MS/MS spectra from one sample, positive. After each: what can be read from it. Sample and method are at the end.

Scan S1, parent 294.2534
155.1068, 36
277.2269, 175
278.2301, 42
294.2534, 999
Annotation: Ion C17H32N3O+, likely [M+H]+ of C17H31N3O; structure open. Confidence 0.76. RT = 230 s.
Assigned peaks: 294.2534: precursor | 277.2269: C17H29N2O+ (loss of NH3)

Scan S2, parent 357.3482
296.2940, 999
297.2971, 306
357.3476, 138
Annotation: Tentative composition C21H45N2O2+. Confidence 0.89. RT = 247 s.
Assigned peaks: 357.3476: precursor | 296.2940: C19H38NO+ (loss of C2H7NO)
Chance of each structure for C21H44N2O2 [M+H]+: 3-(hexadecanoylamino)-N,N-dimethylpropan-1-amine oxide, CCCCCCCCCCCCCCCC(=O)NCCC[N+](C)(C)[O-], p=28% | N-[3-(2-hydroxyethylamino)propyl]hexadecanamide, CCCCCCCCCCCCCCCC(=O)NCCCNCCO, p=22% | N-[2-(2-hydroxyethylamino)ethyl]heptadecanamide, CCCCCCCCCCCCCCCCC(=O)NCCNCCO, p=18% | 6-(2-hydroxyethylamino)-N-tridecylhexanamide, CCCCCCCCCCCCCNC(=O)CCCCCNCCO, p=7% | other, p=25%

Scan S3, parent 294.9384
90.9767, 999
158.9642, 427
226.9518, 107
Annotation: Likely inorganic or metal-containing ion. Confidence 0.80. RT = 270 s

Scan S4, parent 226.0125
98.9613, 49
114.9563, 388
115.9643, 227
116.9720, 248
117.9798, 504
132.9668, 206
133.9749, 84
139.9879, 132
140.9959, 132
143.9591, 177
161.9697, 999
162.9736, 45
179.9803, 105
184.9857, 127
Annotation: Likely inorganic or metal-containing ion. Confidence 0.80. RT = 322 s

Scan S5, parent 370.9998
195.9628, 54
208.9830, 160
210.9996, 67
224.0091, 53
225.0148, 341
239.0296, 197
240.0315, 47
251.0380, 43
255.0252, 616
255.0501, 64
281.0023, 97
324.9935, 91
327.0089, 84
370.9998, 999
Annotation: Formula candidates: C9H9N4NaO9P+ 0.11. Mass differences fit CO2 to 327.0089, CH2O2 to 324.9935. RT = 365 s

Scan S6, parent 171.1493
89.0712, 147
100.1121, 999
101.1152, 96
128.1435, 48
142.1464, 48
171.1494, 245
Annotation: Ion C9H19N2O+, likely [M+H]+ of C9H18N2O; structure open. Confidence 0.83. RT = 366 s.
Assigned peaks: 171.1494: precursor | 128.1435: C8H18N+ (loss of HNCO) | 100.1121: C6H14N+ (loss of C3H5NO) | 89.0712: C3H9N2O+ (loss of C6H10)
Chance of each structure for C9H18N2O [M+H]+: 2-amino-N-cyclohexylpropanamide, CC(N)C(=O)NC1CCCCC1, p=11% | 1-Cyclohexyl-3-ethylurea, CCNC(=O)NC1CCCCC1, p=11% | other, p=78%

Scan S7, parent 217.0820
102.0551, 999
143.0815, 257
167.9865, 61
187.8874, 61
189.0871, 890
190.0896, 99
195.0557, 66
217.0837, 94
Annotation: Ion C8H13N2O5+, likely [M+H]+ of C8H12N2O5; structure open. Class: Carboxylic acids and derivatives. Confidence 0.86. RT = 367 s.
Assigned peaks: 217.0837: precursor | 189.0871: C7H13N2O4+ (loss of CO) | 143.0815: C6H11N2O2+ (loss of C2H2O3) | 102.0551: C4H8NO2+
Chance of each structure: 2-[4-(carboxymethyl)-3-oxopiperazin-1-yl]acetic acid, O=C(O)CN1CCN(CC(=O)O)C(=O)C1 as [M+H]+, p=19% | Ethylenediaminetriacetic acid, O=C(O)CNCCN(CC(=O)O)CC(=O)O as [M+H-H2O]+, p=13% | CC(C(=O)O)N1CC(C(=O)O)NCC1=O as [M+H]+ (in silico), p=3% | other, p=65%

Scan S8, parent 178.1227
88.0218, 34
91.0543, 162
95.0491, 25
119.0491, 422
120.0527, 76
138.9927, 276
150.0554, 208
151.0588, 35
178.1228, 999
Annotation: Tentative composition C11H16NO+. Confidence 0.77. RT = 594 s.
Assigned peaks: 178.1228: precursor | 119.0491: C8H7O+ (loss of C3H9N) | 95.0491: C6H7O+ (loss of C5H9N) | 91.0543: C7H7+ (loss of C4H9NO)
Chance of each structure for C11H16NO [M]+: [(E)-2-(4-hydroxyphenyl)ethenyl]-trimethylazanium, C[N+](C)(C)C=Cc1ccc(O)cc1, p=23% | other, p=77%

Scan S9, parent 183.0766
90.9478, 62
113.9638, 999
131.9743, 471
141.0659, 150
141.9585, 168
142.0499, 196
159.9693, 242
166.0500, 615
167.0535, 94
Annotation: Tentative composition C8H11N2O3+. Another ion of the same compound would help confirm this. Some main peaks are unassigned, so the spectrum may be mixed. RT = 668 s

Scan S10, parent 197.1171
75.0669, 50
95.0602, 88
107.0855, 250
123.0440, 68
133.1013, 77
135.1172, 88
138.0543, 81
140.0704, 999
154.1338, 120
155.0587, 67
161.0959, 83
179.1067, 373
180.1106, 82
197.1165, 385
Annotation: Likely Loliolide, CC1(C)CC(O)CC2(C)OC(=O)C=C12 (C11H16O3, [M+H]+). Some main peaks are unassigned, so the spectrum may be mixed. RT = 719 s

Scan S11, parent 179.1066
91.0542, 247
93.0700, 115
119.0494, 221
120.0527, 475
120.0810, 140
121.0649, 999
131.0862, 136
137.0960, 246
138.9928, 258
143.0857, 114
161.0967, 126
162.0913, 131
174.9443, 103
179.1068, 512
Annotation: Mass differences fit H2O to 161.0967, 2 H2O to 143.0857, C2H2O to 137.0960. Small ions: 137.0960 C9H13O+, 131.0862 C10H11+, 121.0649 C8H9O+, 120.0810 C8H10N+, 93.0700 C7H9+, 91.0542 C7H7+. Possible markers: 91.0542 (benzyl or tropylium). RT = 727 s

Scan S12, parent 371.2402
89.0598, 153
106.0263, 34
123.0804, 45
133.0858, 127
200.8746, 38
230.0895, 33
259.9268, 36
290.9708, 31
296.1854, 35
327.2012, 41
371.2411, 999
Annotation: Small ions: 133.0858 C6H13O3+, 123.0804 C8H11O+, 89.0598 C4H9O2+. Possible markers: 133.0858 (polyethylene glycol unit), 89.0598 (polyethylene glycol unit). RT = 735 s

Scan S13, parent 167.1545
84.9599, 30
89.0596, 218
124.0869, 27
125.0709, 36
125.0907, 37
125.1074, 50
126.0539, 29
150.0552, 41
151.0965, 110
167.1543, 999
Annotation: Tentative composition C10H19N2+. This scan alone may not settle the call. RT = 770 s

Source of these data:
Acquired on: Q Exactive
Method: HILIC positive DDA Q Exactive
Run type: blank
Dataset: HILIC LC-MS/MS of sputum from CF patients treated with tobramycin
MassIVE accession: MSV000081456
